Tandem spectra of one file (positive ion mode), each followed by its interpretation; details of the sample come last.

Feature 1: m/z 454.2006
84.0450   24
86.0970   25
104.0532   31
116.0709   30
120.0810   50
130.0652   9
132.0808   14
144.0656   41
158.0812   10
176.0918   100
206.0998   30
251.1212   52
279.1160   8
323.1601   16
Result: Ion C21H32N3O6S+, likely [M+H]+ of C21H31N3O6S; structure open. Confidence 0.83. Observed at 5.1 min.
Fragment ions: m/z 84.0450 C4H6NO+ | m/z 86.0970 C5H12N+ | m/z 104.0532 C4H10NS+ | m/z 116.0709 C5H10NO2+ | m/z 130.0652 C9H8N+ | m/z 132.0808 C9H10N+ | m/z 144.0656 C6H10NO3+ | m/z 158.0812 C7H12NO3+ | m/z 176.0918 C7H14NO4+ | m/z 206.0998 C12H16NS+ | m/z 251.1212 C13H19N2OS+ | m/z 279.1160 C14H19N2O2S+ | m/z 323.1601 C16H23N2O5+

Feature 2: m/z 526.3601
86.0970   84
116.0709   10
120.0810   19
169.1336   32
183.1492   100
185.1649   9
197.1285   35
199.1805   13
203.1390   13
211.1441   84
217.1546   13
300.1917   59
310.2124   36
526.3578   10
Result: Ion formula probably C26H48N5O6+. Confidence 0.63. Observed at 5.1 min.
Fragment ions: m/z 86.0970 C5H12N+ | m/z 116.0709 C5H10NO2+ | m/z 169.1336 C9H17N2O+ | m/z 183.1492 C10H19N2O+ | m/z 185.1649 C10H21N2O+ | m/z 197.1285 C10H17N2O2+ | m/z 199.1805 C11H23N2O+ | m/z 203.1390 C9H19N2O3+ | m/z 211.1441 C11H19N2O2+ | m/z 217.1546 C10H21N2O3+ | m/z 300.1917 C14H26N3O4+ | m/z 310.2124 C16H28N3O3+ | m/z 526.3578 precursor

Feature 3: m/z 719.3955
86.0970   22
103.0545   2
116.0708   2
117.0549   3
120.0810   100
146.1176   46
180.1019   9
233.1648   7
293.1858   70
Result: Fragments with one fitting formula: 146.1176 C7H16NO2+, 86.0970 C5H12N+. Often a marker: 86.0970 (leucine or isoleucine immonium); isomers are possible. Candidate ion formulas, none certain: C34H59N2O14+ (score 0.34, explains 100%). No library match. Observed at 5.2 min.

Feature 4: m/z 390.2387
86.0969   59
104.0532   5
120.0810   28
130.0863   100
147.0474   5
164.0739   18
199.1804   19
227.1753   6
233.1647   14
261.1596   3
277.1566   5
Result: Ion formula probably C21H32N3O4+. Another ion of the same compound would help confirm this. Confidence 0.57. Observed at 5.2 min.
Fragment ions: m/z 86.0969 C5H12N+ | m/z 130.0863 C6H12NO2+ | m/z 199.1804 C11H23N2O+ | m/z 227.1753 C12H23N2O2+ | m/z 233.1647 C14H21N2O+

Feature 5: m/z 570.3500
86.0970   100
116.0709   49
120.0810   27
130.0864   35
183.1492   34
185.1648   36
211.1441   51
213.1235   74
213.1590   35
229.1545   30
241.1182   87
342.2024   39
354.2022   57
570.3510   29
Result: Ion formula probably C27H48N5O8+. The call may need more than this one scan. Confidence 0.53. Observed at 5.2 min.
Fragment ions: m/z 86.0970 C5H12N+ | m/z 116.0709 C5H10NO2+ | m/z 130.0864 C6H12NO2+ | m/z 183.1492 C10H19N2O+ | m/z 185.1648 C10H21N2O+ | m/z 211.1441 C11H19N2O2+ | m/z 213.1235 C10H17N2O3+ | m/z 229.1545 C11H21N2O3+ | m/z 241.1182 C11H17N2O4+ | m/z 342.2024 C16H28N3O5+ | m/z 354.2022 C17H28N3O5+ | m/z 570.3510 precursor

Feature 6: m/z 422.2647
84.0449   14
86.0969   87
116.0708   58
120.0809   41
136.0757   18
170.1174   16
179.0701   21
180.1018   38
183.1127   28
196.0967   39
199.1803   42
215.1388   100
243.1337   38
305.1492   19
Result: Candidate ion formulas, none certain: C22H36N3O5+ (score 0.74, explains 92%). Top candidate: [M+H]+ of C22H35N3O5. If C22H36N3O5+: assigned ions: 305.1492 C16H21N2O4+, 243.1337 C11H19N2O4+, 215.1388 C10H19N2O3+, 199.1803 C11H23N2O+, 196.0967 C10H14NO3+, 183.1127 C9H15N2O2+, 180.1018 C10H14NO2+, 179.0701 C10H11O3+, 170.1174 C9H16NO2+, 136.0757 C8H10NO+, 116.0708 C5H10NO2+, 86.0969 C5H12N+, 84.0449 C4H6NO+. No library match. Observed at 5.2 min.

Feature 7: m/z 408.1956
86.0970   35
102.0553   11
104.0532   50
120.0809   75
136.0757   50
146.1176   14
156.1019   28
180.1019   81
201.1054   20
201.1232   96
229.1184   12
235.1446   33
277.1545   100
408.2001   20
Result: Fragments with one fitting formula: 156.1019 C8H14NO2+, 146.1176 C7H16NO2+, 136.0757 C8H10NO+, 102.0553 C4H8NO2+, 86.0970 C5H12N+. Often a marker: 136.0757 (tyrosine immonium), 86.0970 (leucine or isoleucine immonium); isomers are possible. Formula: undetermined. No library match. Observed at 5.3 min.

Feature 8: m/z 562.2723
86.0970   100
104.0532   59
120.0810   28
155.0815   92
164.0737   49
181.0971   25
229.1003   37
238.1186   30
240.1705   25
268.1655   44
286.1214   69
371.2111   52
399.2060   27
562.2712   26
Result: Fragments with one fitting formula: 155.0815 C7H11N2O2+, 86.0970 C5H12N+. Often a marker: 86.0970 (leucine or isoleucine immonium); isomers are possible. Formula: undetermined. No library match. Observed at 5.3 min.

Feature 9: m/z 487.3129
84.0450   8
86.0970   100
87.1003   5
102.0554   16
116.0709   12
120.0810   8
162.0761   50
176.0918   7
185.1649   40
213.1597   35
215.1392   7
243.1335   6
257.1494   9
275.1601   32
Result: Ion formula probably C23H43N4O7+. Confidence 0.51. Observed at 5.3 min.
Fragment ions: m/z 84.0450 C4H6NO+ | m/z 86.0970 C5H12N+ | m/z 102.0554 C4H8NO2+ | m/z 116.0709 C5H10NO2+ | m/z 162.0761 C6H12NO4+ | m/z 176.0918 C7H14NO4+ | m/z 185.1649 C10H21N2O+ | m/z 213.1597 C11H21N2O2+ | m/z 215.1392 C10H19N2O3+ | m/z 243.1335 C11H19N2O4+ | m/z 257.1494 C12H21N2O4+ | m/z 275.1601 C12H23N2O5+

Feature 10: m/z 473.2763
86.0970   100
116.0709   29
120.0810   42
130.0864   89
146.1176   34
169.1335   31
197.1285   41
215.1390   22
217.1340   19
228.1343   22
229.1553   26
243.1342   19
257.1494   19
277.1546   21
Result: Ion C25H37N4O5+, likely [M+H]+ of C25H36N4O5; structure open. This scan alone may not settle the call. Confidence 0.82. Observed at 5.3 min.
Candidates for C25H36N4O5 [M+H]+, with the chance of each: CCC(C)C(NC(=O)C1CCCN1)C(=O)N1CCCC1C(=O)NC(Cc1ccccc1)C(=O)O (in silico), p=0.11 | CC(C)CC(NC(=O)C1CCCN1)C(=O)N1CCCC1C(=O)NC(Cc1ccccc1)C(=O)O (in silico), p=0.03 | none of these, p=0.86
Fragment ions: m/z 86.0970 C5H12N+ | m/z 116.0709 C5H10NO2+ | m/z 130.0864 C6H12NO2+ | m/z 146.1176 C7H16NO2+ | m/z 169.1335 C9H17N2O+ | m/z 197.1285 C10H17N2O2+ | m/z 215.1390 C10H19N2O3+ | m/z 217.1340 C13H17N2O+ | m/z 228.1343 C10H18N3O3+ | m/z 229.1553 C11H21N2O3+ | m/z 243.1342 C11H19N2O4+ | m/z 257.1494 C12H21N2O4+ | m/z 277.1546 C15H21N2O3+

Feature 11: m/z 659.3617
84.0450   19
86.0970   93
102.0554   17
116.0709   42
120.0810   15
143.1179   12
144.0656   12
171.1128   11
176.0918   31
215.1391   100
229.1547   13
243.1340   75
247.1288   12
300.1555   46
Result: Fragments with one fitting formula: 171.1128 C8H15N2O2+, 144.0656 C6H10NO3+, 143.1179 C7H15N2O+, 116.0709 C5H10NO2+, 102.0554 C4H8NO2+, 86.0970 C5H12N+, 84.0450 C4H6NO+. Often a marker: 86.0970 (leucine or isoleucine immonium), 84.0450 (glutamate or glutamine fragment); isomers are possible. Formula: undetermined. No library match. Observed at 5.4 min.

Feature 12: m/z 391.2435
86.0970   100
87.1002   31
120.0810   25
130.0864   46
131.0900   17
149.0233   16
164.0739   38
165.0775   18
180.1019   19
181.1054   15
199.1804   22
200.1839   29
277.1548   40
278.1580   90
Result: Fragments with one fitting formula: 149.0233 C8H5O3+, 130.0864 C6H12NO2+, 86.0970 C5H12N+. Often a marker: 149.0233 (phthalate), 86.0970 (leucine or isoleucine immonium); isomers are possible. Formula: undetermined. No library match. Observed at 5.4 min.

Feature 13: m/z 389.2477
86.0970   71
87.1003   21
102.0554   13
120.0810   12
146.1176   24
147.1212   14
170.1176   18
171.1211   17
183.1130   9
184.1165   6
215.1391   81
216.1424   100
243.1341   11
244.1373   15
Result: Ion C18H34N3O6+, likely [M+H]+ of C18H33N3O6; structure open. Likely class: Polypeptides. What was isolated is the M+1 isotope of that ion. Confidence 0.89. Observed at 5.5 min.

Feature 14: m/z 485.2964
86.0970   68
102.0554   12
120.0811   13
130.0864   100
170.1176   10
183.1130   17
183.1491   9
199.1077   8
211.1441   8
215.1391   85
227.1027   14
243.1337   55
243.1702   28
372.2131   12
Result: Ion C23H41N4O7+, likely [M+H]+ of C23H40N4O7; structure open. Confidence 0.82. Observed at 5.6 min.
Fragment ions: m/z 86.0970 C5H12N+ | m/z 102.0554 C4H8NO2+ | m/z 130.0864 C6H12NO2+ | m/z 170.1176 C9H16NO2+ | m/z 183.1130 C9H15N2O2+ | m/z 183.1491 C10H19N2O+ | m/z 199.1077 C9H15N2O3+ | m/z 211.1441 C11H19N2O2+ | m/z 215.1391 C10H19N2O3+ | m/z 227.1027 C10H15N2O4+ | m/z 243.1337 C11H19N2O4+ | m/z 243.1702 C12H23N2O3+ | m/z 372.2131 C17H30N3O6+

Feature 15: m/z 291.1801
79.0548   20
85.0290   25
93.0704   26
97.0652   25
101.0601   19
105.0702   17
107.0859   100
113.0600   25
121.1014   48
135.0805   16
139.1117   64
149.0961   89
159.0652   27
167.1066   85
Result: Ion C14H27O6+, likely [M+H]+ of C14H26O6; structure open. Confidence 0.88. Observed at 5.6 min.
Fragment ions: m/z 79.0548 C6H7+ | m/z 85.0290 C4H5O2+ | m/z 93.0704 C7H9+ | m/z 97.0652 C6H9O+ | m/z 101.0601 C5H9O2+ | m/z 105.0702 C8H9+ | m/z 107.0859 C8H11+ | m/z 113.0600 C6H9O2+ | m/z 121.1014 C9H13+ | m/z 135.0805 C9H11O+ | m/z 139.1117 C9H15O+ | m/z 149.0961 C10H13O+ | m/z 159.0652 C7H11O4+

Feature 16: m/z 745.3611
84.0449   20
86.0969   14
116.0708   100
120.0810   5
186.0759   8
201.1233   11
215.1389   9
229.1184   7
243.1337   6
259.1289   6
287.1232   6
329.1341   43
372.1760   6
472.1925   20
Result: Fragments with one fitting formula: 116.0708 C5H10NO2+, 86.0969 C5H12N+, 84.0449 C4H6NO+. Often a marker: 84.0449 (glutamate or glutamine fragment); isomers are possible. Formula: undetermined. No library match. Observed at 5.6 min.

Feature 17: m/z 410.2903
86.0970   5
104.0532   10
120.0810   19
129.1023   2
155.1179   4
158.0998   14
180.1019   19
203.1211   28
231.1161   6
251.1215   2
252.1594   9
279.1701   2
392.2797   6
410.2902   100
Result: Neutral losses: H2O to 392.2797. Fragments with one fitting formula: 155.1179 C8H15N2O+, 129.1023 C6H13N2O+, 86.0970 C5H12N+. Often a marker: 86.0970 (leucine or isoleucine immonium); isomers are possible. Formula: undetermined. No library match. Observed at 5.7 min.

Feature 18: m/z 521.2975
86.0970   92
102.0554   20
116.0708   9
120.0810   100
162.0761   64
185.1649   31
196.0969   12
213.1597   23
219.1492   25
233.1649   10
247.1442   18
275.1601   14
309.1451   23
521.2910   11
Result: Ion C26H41N4O7+, likely [M+H]+ of C26H40N4O7; structure open. This scan alone may not settle the call. Confidence 0.86. Observed at 5.7 min.
Fragment ions: m/z 86.0970 C5H12N+ | m/z 102.0554 C4H8NO2+ | m/z 116.0708 C5H10NO2+ | m/z 162.0761 C6H12NO4+ | m/z 185.1649 C10H21N2O+ | m/z 196.0969 C10H14NO3+ | m/z 213.1597 C11H21N2O2+ | m/z 219.1492 C13H19N2O+ | m/z 233.1649 C14H21N2O+ | m/z 247.1442 C14H19N2O2+ | m/z 275.1601 C12H23N2O5+ | m/z 309.1451 C15H21N2O5+

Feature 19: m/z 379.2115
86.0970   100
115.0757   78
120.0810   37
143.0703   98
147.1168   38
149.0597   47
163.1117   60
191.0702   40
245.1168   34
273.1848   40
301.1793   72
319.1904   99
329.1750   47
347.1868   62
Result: Neutral losses: CH4O to 347.1868, C2H4O2 to 319.1904. Fragments with one fitting formula: 163.1117 C11H15O+, 147.1168 C11H15+, 143.0703 C7H11O3+, 115.0757 C6H11O2+, 86.0970 C5H12N+. Often a marker: 86.0970 (leucine or isoleucine immonium); isomers are possible. Formula: undetermined. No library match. Observed at 5.7 min.

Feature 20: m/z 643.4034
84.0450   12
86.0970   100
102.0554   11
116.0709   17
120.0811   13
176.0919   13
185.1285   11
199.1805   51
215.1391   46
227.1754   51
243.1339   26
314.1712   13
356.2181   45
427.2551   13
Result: Fragments with one fitting formula: 116.0709 C5H10NO2+, 102.0554 C4H8NO2+, 86.0970 C5H12N+, 84.0450 C4H6NO+. Often a marker: 86.0970 (leucine or isoleucine immonium); isomers are possible. Formula: undetermined. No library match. Observed at 5.7 min.

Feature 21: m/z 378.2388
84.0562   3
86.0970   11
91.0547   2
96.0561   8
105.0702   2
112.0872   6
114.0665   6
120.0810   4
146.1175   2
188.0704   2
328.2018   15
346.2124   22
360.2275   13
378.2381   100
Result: Ion formula probably C20H32N3O4+. Confidence 0.82. Observed at 5.8 min.
Fragment ions: m/z 84.0562 C3H6N3+ | m/z 86.0970 C5H12N+ | m/z 91.0547 C7H7+ | m/z 96.0561 C4H6N3+ | m/z 105.0702 C8H9+ | m/z 112.0872 C5H10N3+ | m/z 114.0665 C4H8N3O+ | m/z 146.1175 C7H16NO2+ | m/z 188.0704 C11H10NO2+ | m/z 328.2018 C19H26N3O2+ (loss of CH6O2) | m/z 346.2124 C19H28N3O3+ (loss of CH4O) | m/z 378.2381 precursor

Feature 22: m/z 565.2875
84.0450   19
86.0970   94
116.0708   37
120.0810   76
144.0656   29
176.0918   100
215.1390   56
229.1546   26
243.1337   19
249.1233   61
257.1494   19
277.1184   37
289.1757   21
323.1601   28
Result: Ion C27H41N4O9+, likely [M+H]+ of C27H40N4O9; structure open. Confidence 0.79. Observed at 5.8 min.
Fragment ions: m/z 84.0450 C4H6NO+ | m/z 86.0970 C5H12N+ | m/z 116.0708 C5H10NO2+ | m/z 144.0656 C6H10NO3+ | m/z 176.0918 C7H14NO4+ | m/z 215.1390 C10H19N2O3+ | m/z 229.1546 C11H21N2O3+ | m/z 243.1337 C11H19N2O4+ | m/z 249.1233 C13H17N2O3+ | m/z 257.1494 C12H21N2O4+ | m/z 277.1184 C14H17N2O4+ | m/z 289.1757 C13H25N2O5+ | m/z 323.1601 C16H23N2O5+

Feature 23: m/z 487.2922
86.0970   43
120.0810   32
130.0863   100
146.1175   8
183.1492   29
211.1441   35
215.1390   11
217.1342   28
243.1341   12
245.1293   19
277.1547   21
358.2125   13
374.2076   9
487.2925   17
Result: Fragments with one fitting formula: 146.1175 C7H16NO2+, 130.0863 C6H12NO2+, 86.0970 C5H12N+. Often a marker: 86.0970 (leucine or isoleucine immonium); isomers are possible. Formula: undetermined. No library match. Observed at 5.8 min.

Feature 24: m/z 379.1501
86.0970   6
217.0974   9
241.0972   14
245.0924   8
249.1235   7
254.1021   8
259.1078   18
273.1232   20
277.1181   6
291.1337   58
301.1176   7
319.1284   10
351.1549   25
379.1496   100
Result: Ion formula probably C18H23N2O7+. Confidence 0.59. Observed at 5.9 min.
Fragment ions: m/z 86.0970 C5H12N+ | m/z 217.0974 C12H13N2O2+ | m/z 241.0972 C14H13N2O2+ | m/z 245.0924 C13H13N2O3+ | m/z 249.1235 C13H17N2O3+ | m/z 254.1021 C12H16NO5+ | m/z 259.1078 C14H15N2O3+ | m/z 273.1232 C15H17N2O3+ | m/z 277.1181 C14H17N2O4+ | m/z 291.1337 C15H19N2O4+ (loss of C3H4O3) | m/z 351.1549 C17H23N2O6+ (loss of CO) | m/z 379.1496 precursor

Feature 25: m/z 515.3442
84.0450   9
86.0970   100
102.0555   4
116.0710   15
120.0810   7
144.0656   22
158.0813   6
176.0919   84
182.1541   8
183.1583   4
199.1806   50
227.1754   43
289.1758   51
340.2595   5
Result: Ion C25H47N4O7+, likely [M+H]+ of C25H46N4O7; structure open. Confidence 0.82. Observed at 5.9 min.
Fragment ions: m/z 84.0450 C4H6NO+ | m/z 86.0970 C5H12N+ | m/z 116.0710 C5H10NO2+ | m/z 144.0656 C6H10NO3+ | m/z 158.0813 C7H12NO3+ | m/z 176.0919 C7H14NO4+ | m/z 182.1541 C11H20NO+ | m/z 199.1806 C11H23N2O+ | m/z 227.1754 C12H23N2O2+ | m/z 289.1758 C13H25N2O5+ | m/z 340.2595 C18H34N3O3+

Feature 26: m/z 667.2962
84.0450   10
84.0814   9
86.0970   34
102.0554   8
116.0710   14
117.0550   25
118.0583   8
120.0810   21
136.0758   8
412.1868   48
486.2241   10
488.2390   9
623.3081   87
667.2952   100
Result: Neutral losses: CO2 to 623.3081. Fragments with one fitting formula: 136.0758 C8H10NO+, 117.0550 C5H9O3+, 116.0710 C5H10NO2+, 102.0554 C4H8NO2+, 86.0970 C5H12N+, 84.0814 C5H10N+, 84.0450 C4H6NO+. Formula: undetermined. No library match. Observed at 5.9 min.

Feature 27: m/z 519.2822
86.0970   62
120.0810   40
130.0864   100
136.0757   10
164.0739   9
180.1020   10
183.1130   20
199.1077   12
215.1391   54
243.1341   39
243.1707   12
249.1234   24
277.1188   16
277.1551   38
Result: Fragments with one fitting formula: 136.0757 C8H10NO+, 130.0864 C6H12NO2+, 86.0970 C5H12N+. Often a marker: 86.0970 (leucine or isoleucine immonium); isomers are possible. Formula: undetermined. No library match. Observed at 6.0 min.

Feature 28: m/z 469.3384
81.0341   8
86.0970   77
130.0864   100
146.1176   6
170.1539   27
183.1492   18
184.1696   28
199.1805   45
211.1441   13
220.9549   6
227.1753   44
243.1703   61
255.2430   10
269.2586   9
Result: Ion C24H45N4O5+, likely [M+H]+ of C24H44N4O5; structure open. Confidence 0.76. Observed at 6.2 min.
Fragment ions: m/z 81.0341 C5H5O+ | m/z 86.0970 C5H12N+ | m/z 130.0864 C6H12NO2+ | m/z 146.1176 C7H16NO2+ | m/z 170.1539 C10H20NO+ | m/z 183.1492 C10H19N2O+ | m/z 184.1696 C11H22NO+ | m/z 199.1805 C11H23N2O+ | m/z 211.1441 C11H19N2O2+ | m/z 227.1753 C12H23N2O2+ | m/z 243.1703 C12H23N2O3+ | m/z 255.2430 C15H31N2O+ | m/z 269.2586 C16H33N2O+

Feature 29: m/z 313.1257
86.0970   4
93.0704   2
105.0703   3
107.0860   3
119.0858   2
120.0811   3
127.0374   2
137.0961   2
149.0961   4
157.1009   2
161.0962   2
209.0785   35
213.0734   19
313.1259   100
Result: Fragments with one fitting formula: 149.0961 C10H13O+, 137.0961 C9H13O+, 119.0858 C9H11+, 107.0860 C8H11+, 105.0703 C8H9+, 93.0704 C7H9+, 86.0970 C5H12N+. Formula: undetermined. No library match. Observed at 6.3 min.

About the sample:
Species named by the depositors: Lingulodinium
Mass spectrometer: Q Exactive
Preparation in this study: PPL solid-phase extraction of seawater DOM and sea spray aerosol samples; untargeted LC-MS/MS on a Q Exactive in positive mode.
Method: positive mode
Setting: coastal pier, red tide bloom
Material: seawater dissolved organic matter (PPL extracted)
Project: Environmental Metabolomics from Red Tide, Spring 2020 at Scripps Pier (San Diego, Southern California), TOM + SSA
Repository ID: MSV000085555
